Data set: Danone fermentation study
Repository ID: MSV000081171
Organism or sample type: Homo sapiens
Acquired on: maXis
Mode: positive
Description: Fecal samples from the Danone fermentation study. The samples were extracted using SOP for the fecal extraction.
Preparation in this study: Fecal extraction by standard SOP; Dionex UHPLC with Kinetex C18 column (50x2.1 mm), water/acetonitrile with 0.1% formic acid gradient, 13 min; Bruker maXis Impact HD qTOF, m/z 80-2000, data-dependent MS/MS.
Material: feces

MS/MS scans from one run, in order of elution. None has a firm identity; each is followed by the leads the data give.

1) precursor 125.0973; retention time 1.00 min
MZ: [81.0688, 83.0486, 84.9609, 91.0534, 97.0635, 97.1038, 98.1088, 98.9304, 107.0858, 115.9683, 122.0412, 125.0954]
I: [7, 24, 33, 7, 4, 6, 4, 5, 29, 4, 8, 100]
Losses from the precursor: H2O to 107.0858. Fragments with one fitting formula: 107.0858 C8H11+. No formula scored well. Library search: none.

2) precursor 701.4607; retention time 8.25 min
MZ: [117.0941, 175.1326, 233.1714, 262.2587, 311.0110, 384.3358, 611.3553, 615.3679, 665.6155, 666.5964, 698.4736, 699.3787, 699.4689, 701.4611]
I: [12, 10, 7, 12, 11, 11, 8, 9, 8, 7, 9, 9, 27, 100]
No formula scored well. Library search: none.

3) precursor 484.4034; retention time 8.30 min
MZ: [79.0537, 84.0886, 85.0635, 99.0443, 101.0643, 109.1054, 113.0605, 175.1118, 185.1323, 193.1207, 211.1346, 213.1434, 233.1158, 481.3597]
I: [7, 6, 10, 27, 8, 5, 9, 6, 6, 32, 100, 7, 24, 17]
Fragments with one fitting formula: 99.0443 C5H7O2+, 79.0537 C6H7+. No formula scored well. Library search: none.
